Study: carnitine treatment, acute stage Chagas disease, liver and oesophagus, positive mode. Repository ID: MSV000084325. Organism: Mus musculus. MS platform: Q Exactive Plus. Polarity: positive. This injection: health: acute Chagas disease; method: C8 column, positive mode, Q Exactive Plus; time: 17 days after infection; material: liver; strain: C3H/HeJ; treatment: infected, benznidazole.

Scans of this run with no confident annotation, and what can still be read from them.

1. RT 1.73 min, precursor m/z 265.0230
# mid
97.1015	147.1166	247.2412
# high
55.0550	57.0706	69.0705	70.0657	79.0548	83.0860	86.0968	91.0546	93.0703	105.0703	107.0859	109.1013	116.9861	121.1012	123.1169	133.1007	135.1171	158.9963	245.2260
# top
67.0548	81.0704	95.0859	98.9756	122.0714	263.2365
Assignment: By mass alone: 70.0657 C4H8N+, 57.0706 C4H9+, 55.0550 C4H7+. Possible markers: 70.0657 (proline immonium). No formula scored well. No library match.

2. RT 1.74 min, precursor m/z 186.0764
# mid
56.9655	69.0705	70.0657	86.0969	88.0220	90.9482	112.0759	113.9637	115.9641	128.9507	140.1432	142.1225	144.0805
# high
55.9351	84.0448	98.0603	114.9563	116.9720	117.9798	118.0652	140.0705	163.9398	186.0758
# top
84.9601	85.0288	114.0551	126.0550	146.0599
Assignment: Tentative composition C8H12NO4+.

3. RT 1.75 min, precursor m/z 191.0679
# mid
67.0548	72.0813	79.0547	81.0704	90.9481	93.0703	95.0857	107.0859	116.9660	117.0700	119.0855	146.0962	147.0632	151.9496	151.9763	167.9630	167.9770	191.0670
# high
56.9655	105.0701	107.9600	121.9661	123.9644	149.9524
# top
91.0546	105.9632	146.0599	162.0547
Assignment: By mass alone: 119.0855 C9H11+, 107.0859 C8H11+, 105.0701 C8H9+, 95.0857 C7H11+, 93.0703 C7H9+, 91.0546 C7H7+, 81.0704 C6H9+, 79.0547 C6H7+, 72.0813 C4H10N+, 67.0548 C5H7+. Possible markers: 91.0546 (benzyl or tropylium). No formula scored well. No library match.

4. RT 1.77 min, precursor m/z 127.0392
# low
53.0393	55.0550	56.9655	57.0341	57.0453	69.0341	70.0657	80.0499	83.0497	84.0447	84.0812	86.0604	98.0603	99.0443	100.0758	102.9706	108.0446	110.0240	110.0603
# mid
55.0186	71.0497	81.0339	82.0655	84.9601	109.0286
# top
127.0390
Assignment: Tentative composition C6H7O3+.

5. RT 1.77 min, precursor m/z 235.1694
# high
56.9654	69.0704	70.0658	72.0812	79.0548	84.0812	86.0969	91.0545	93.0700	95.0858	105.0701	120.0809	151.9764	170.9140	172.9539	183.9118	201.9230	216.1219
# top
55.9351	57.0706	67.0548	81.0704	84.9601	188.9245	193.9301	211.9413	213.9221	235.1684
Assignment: By mass alone: 105.0701 C8H9+, 95.0858 C7H11+, 93.0700 C7H9+, 91.0545 C7H7+, 86.0969 C5H12N+, 84.0812 C5H10N+, 81.0704 C6H9+, 79.0548 C6H7+, 72.0812 C4H10N+, 70.0658 C4H8N+, 69.0704 C5H9+, 67.0548 C5H7+, 57.0706 C4H9+. Possible markers: 91.0545 (benzyl or tropylium), 86.0969 (leucine or isoleucine immonium), 84.0812 (lysine or pipecolate immonium). No formula scored well. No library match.

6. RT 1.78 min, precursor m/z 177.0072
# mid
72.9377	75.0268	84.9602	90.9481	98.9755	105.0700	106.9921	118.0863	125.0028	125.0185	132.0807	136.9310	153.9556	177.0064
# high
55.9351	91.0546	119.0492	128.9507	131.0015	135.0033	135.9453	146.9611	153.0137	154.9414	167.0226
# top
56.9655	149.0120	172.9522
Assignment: Probably not a sample metabolite as such: iron adduct ion, FeC2H9N4O2+. Confidence 0.94.

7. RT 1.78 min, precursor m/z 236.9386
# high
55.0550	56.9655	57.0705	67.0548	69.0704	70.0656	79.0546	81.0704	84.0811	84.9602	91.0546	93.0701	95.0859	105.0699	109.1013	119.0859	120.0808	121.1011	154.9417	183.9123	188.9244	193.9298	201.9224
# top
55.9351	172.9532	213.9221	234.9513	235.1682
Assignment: No formula scored well. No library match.

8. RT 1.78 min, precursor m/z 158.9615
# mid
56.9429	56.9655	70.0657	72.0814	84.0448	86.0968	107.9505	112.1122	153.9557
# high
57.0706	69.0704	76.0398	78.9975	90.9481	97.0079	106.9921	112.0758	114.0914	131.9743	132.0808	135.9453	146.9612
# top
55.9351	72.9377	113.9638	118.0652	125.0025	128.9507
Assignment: Reads as inorganic or metal-containing ion. Confidence 0.80.

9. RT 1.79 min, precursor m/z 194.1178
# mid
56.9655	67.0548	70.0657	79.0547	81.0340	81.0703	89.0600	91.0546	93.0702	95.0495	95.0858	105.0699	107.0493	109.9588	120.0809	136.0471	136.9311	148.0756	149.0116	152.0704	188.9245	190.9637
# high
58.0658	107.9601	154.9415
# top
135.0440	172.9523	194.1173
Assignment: C11H16NO2+; most likely C11H15NO2 as [M+H]+. No structure assigned. Confidence 0.82.
Assigned peaks: 58.0658 C3H8N+ | 67.0548 C5H7+ | 70.0657 C4H8N+ | 79.0547 C6H7+ | 81.0340 C5H5O+ | 81.0703 C6H9+ | 91.0546 C7H7+ | 93.0702 C7H9+ | 95.0495 C6H7O+ loss of C5H9NO | 95.0858 C7H11+ loss of C4H5NO2 | 105.0699 C8H9+ loss of C3H7NO2 | 107.0493 C7H7O+ loss of C4H9NO | 120.0809 C8H10N+ loss of C3H6O2 | 135.0440 C8H7O2+ loss of C3H9N | 148.0756 C9H10NO+ loss of C2H6O | 152.0704 C8H10NO2+ loss of C3H6 | 194.1173 precursor

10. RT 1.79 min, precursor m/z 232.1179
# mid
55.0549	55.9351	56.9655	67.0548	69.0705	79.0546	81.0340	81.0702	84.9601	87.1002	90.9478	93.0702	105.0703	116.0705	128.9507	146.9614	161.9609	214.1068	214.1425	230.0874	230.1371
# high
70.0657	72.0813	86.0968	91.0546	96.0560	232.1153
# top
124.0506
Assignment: Tentative composition C10H18NO5+. This ion alone may not settle the call.

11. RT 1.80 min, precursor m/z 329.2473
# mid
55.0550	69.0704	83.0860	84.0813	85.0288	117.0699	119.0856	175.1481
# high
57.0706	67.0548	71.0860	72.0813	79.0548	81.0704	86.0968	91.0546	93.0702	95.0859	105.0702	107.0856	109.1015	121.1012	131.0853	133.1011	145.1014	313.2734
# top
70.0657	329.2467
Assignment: By mass alone: 145.1014 C11H13+, 133.1011 C10H13+, 131.0853 C10H11+, 121.1012 C9H13+, 119.0856 C9H11+, 117.0699 C9H9+, 109.1015 C8H13+, 107.0856 C8H11+, 105.0702 C8H9+, 95.0859 C7H11+, 93.0702 C7H9+, 91.0546 C7H7+, 86.0968 C5H12N+, 85.0288 C4H5O2+, 84.0813 C5H10N+, 83.0860 C6H11+, 81.0704 C6H9+, 79.0548 C6H7+, 72.0813 C4H10N+, 71.0860 C5H11+, 70.0657 C4H8N+, 69.0704 C5H9+, 67.0548 C5H7+, 57.0706 C4H9+, 55.0550 C4H7+. Possible markers: 91.0546 (benzyl or tropylium), 86.0968 (leucine or isoleucine immonium), 84.0813 (lysine or pipecolate immonium). No formula scored well. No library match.

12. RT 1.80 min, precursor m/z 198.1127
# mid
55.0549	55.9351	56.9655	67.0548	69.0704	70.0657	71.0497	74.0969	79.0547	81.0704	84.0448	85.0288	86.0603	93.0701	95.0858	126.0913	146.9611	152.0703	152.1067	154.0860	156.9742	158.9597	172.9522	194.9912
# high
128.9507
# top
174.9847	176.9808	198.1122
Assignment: Composition C10H16NO3+; not identified further.

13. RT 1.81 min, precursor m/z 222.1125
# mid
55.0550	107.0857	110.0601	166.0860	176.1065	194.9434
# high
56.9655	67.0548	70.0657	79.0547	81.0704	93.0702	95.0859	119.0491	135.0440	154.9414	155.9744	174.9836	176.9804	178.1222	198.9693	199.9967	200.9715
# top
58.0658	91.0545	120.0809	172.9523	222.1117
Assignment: C12H16NO3+; most likely C12H15NO3 as [M+H]+. No structure assigned. This scan alone may not settle the call. Confidence 0.74.
Assigned peaks: 55.0550 C4H7+ | 58.0658 C3H8N+ | 67.0548 C5H7+ | 70.0657 C4H8N+ | 79.0547 C6H7+ | 81.0704 C6H9+ | 91.0545 C7H7+ | 93.0702 C7H9+ | 95.0859 C7H11+ | 107.0857 C8H11+ | 110.0601 C6H8NO+ | 119.0491 C8H7O+ | 120.0809 C8H10N+ | 135.0440 C8H7O2+ loss of C4H9NO | 166.0860 C9H12NO2+ loss of C3H4O | 176.1065 C11H14NO+ loss of CH2O2 | 178.1222 C11H16NO+ loss of CO2 | 222.1117 precursor
Possible structures for C12H15NO3 [M+H]+ (probability): 3-phenyl-2-(propanoylamino)propanoic acid, CCC(=O)NC(Cc1ccccc1)C(=O)O (20%) | not listed (80%)

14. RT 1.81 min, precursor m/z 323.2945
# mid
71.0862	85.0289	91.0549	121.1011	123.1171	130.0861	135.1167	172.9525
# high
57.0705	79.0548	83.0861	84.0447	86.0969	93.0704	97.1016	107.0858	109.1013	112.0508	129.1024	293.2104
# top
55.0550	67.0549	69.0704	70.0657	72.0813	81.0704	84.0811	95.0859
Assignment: By mass alone: 135.1167 C10H15+, 123.1171 C9H15+, 121.1011 C9H13+, 109.1013 C8H13+, 107.0858 C8H11+, 97.1016 C7H13+, 95.0859 C7H11+, 93.0704 C7H9+, 91.0549 C7H7+, 86.0969 C5H12N+, 85.0289 C4H5O2+, 84.0811 C5H10N+, 84.0447 C4H6NO+, 83.0861 C6H11+, 81.0704 C6H9+, 79.0548 C6H7+, 72.0813 C4H10N+, 71.0862 C5H11+, 70.0657 C4H8N+, 69.0704 C5H9+, 67.0549 C5H7+, 57.0705 C4H9+, 55.0550 C4H7+. Possible markers: 91.0549 (benzyl or tropylium), 86.0969 (leucine or isoleucine immonium), 84.0811 (lysine or pipecolate immonium). No formula scored well. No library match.

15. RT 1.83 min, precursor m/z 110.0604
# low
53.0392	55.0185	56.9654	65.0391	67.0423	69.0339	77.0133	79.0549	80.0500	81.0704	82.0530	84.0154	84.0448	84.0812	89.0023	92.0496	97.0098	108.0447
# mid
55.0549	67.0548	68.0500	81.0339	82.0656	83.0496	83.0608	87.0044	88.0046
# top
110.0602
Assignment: C6H8NO+; most likely C6H7NO as [M+H]+. No structure assigned. This scan alone may not settle the call. Confidence 0.84.
Assigned peaks: 53.0392 C4H5+ loss of C2H3NO | 55.0185 C3H3O+ loss of C3H5N | 55.0549 C4H7+ loss of C2HNO | 65.0391 C5H5+ loss of CH3NO | 67.0548 C5H7+ loss of HNCO | 68.0500 C4H6N+ loss of C2H2O | 69.0339 C4H5O+ loss of C2H3N | 80.0500 C5H6N+ loss of CH2O | 81.0339 C5H5O+ loss of CH3N | 82.0656 C5H8N+ loss of CO | 83.0496 C5H7O+ loss of HCN | 84.0448 C4H6NO+ loss of C2H2 | 92.0496 C6H6N+ loss of H2O | 110.0602 precursor
Possible structures for C6H7NO [M+H]+ (probability): 2-aminophenol, Nc1ccccc1O (5%) | 2-methyl-4-oxopent-2-enenitrile, CC(=O)C=C(C)C#N (4%) | 3-oxocyclopentanecarbonitrile, N#CC1CCC(=O)C1 (3%) | not listed (88%)

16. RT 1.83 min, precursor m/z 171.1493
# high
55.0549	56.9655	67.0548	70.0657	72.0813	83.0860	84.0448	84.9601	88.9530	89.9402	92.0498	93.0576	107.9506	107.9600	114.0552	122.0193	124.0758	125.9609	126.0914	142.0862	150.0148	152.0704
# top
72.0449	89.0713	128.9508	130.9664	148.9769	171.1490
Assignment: Tentative composition C9H19N2O+. This scan alone may not settle the call.

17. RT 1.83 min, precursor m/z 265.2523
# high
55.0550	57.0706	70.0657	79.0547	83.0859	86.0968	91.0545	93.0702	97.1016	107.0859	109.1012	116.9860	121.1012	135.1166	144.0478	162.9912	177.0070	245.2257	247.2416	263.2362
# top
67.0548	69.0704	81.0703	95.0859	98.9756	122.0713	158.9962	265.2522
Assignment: Precursor loses H2O to 247.2416. By mass alone: 135.1166 C10H15+, 121.1012 C9H13+, 109.1012 C8H13+, 107.0859 C8H11+, 97.1016 C7H13+, 95.0859 C7H11+, 93.0702 C7H9+, 83.0859 C6H11+, 81.0703 C6H9+, 79.0547 C6H7+, 69.0704 C5H9+, 67.0548 C5H7+, 57.0706 C4H9+, 55.0550 C4H7+. No formula scored well. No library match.

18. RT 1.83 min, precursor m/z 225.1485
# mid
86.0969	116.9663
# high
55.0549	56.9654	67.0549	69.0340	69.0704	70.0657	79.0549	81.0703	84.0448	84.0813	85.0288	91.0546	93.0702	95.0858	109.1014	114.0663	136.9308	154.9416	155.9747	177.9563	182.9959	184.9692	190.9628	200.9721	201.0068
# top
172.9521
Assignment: By mass alone: 109.1014 C8H13+, 95.0858 C7H11+, 93.0702 C7H9+, 91.0546 C7H7+, 86.0969 C5H12N+, 85.0288 C4H5O2+, 81.0703 C6H9+, 79.0549 C6H7+, 69.0704 C5H9+, 69.0340 C4H5O+, 67.0549 C5H7+, 55.0549 C4H7+. Possible markers: 91.0546 (benzyl or tropylium), 86.0969 (leucine or isoleucine immonium). No formula scored well. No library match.

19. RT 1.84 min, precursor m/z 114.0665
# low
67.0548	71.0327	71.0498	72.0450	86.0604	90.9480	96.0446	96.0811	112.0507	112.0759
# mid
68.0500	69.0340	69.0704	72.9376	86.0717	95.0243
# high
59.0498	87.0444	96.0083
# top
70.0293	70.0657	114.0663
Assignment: Tentative composition C4H8N3O+.
